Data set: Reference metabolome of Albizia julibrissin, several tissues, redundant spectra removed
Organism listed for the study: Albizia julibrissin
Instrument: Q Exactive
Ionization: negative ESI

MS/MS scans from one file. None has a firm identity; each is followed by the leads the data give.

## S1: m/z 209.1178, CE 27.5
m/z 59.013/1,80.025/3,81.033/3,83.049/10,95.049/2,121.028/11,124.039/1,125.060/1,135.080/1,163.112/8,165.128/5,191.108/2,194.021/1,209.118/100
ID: Neutral losses: H2O to 191.108, CO2 to 165.128, CH2O2 to 163.112. No formula scored well. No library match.

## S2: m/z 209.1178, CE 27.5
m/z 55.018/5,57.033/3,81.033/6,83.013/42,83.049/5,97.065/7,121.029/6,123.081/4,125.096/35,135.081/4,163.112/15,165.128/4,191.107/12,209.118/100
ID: Neutral losses: H2O to 191.107, CO2 to 165.128, CH2O2 to 163.112. No formula scored well. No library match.

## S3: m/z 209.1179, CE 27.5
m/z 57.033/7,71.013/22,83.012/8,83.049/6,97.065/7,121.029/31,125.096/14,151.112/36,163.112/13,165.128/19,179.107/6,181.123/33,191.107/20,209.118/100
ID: Best ion formula, uncertain: C12H17O3-. This spectrum alone may not be enough to confirm it.

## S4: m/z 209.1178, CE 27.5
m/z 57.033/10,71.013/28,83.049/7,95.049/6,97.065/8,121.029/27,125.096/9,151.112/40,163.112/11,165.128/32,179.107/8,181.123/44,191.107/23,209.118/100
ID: Best ion formula, uncertain: C12H17O3-. This spectrum alone may not be enough to confirm it.

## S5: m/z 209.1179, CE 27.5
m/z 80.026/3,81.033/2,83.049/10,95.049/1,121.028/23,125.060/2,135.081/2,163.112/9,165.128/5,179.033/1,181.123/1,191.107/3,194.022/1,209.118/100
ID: Neutral losses: H2O to 191.107, CO2 to 165.128, CH2O2 to 163.112. No formula scored well. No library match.

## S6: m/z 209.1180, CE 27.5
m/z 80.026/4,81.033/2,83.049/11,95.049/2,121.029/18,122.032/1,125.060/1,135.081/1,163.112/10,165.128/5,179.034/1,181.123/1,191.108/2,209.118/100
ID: Best ion formula, uncertain: C12H17O3-. This spectrum alone may not be enough to confirm it.

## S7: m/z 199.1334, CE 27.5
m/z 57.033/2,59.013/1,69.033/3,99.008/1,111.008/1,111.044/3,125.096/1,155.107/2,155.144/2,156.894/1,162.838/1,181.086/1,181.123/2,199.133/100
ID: Neutral losses: H2O to 181.123, CO2 to 155.144. No formula scored well. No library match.

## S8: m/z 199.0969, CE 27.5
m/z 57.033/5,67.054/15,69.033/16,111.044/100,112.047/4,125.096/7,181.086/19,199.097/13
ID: Neutral losses: H2O to 181.086, C5H8O4 to 67.054. No formula scored well. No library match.

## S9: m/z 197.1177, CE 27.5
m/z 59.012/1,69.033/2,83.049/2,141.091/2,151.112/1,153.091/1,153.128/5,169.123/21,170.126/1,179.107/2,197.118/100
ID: Neutral losses: H2O to 179.107, CO to 169.123, CO2 to 153.128. No formula scored well. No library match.

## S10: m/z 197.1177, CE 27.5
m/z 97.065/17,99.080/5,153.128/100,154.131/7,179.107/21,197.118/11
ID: Neutral losses: H2O to 179.107, CO2 to 153.128. No formula scored well. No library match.

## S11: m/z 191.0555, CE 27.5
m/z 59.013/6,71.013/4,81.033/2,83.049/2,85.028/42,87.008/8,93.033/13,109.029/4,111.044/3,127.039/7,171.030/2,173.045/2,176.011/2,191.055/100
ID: Best ion formula, uncertain: C7H11O6-. This spectrum alone may not be enough to confirm it.

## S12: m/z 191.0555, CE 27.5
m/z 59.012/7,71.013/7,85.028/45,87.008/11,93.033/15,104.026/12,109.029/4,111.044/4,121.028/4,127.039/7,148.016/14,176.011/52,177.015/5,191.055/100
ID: Best ion formula, uncertain: C7H11O6-. This spectrum alone may not be enough to confirm it.

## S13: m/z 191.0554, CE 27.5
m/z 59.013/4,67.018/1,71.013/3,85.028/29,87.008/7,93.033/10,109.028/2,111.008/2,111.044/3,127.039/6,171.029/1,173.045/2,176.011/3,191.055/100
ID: Best ion formula, uncertain: C7H11O6-. This spectrum alone may not be enough to confirm it.

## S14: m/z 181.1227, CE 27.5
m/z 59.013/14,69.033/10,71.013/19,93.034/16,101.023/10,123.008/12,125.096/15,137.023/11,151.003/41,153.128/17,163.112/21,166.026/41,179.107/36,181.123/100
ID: Neutral losses: H2O to 163.112, CO to 153.128. No formula scored well. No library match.

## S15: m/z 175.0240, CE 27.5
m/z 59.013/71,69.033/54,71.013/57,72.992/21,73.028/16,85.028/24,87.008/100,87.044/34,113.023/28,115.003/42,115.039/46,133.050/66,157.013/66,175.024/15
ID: Possibly a dimer of the ion at 87.008. Neutral losses: H2O to 157.013, C2H4O2 to 115.003. No formula scored well. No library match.
